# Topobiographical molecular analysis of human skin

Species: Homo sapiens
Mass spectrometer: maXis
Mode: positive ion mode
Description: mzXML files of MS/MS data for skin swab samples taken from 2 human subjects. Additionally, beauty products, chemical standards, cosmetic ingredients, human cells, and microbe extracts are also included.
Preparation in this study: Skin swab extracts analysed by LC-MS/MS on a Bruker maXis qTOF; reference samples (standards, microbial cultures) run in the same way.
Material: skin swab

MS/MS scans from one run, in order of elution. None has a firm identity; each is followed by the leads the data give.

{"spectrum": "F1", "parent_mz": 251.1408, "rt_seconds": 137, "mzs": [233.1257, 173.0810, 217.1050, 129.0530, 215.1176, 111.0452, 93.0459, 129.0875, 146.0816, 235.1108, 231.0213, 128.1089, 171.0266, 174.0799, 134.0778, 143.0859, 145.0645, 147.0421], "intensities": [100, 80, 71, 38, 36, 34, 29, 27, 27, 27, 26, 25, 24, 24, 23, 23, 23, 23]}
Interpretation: Tentative composition C13H19N2O3+. This scan alone may not settle the call.

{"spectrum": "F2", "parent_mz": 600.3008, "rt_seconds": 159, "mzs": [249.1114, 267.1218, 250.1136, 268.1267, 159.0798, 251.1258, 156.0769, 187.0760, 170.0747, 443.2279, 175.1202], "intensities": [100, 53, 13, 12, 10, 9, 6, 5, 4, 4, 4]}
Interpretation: Tentative composition C29H46NO12+. This scan alone may not settle the call. Confidence 0.76.
Fragment ions: 443.2279 = C22H35O9+ | 267.1218 = C14H19O5+ | 251.1258 = C14H19O4+ | 249.1114 = C14H17O4+ | 187.0760 = C12H11O2+ | 159.0798 = C11H11O+

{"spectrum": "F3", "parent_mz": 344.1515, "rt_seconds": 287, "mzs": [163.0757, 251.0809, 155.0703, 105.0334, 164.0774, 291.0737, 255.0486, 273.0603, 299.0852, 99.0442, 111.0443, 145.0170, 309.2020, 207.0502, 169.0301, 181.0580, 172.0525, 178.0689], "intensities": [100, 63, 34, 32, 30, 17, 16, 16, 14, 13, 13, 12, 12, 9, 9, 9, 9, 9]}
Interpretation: Tentative composition C19H22NO5+. Confidence 0.60.
Fragment ions: 178.0689 = C6H12NO5+ | 163.0757 = C10H11O2+ | 155.0703 = C8H11O3+ | 111.0443 = C6H7O2+ | 105.0334 = C7H5O+ | 99.0442 = C5H7O2+
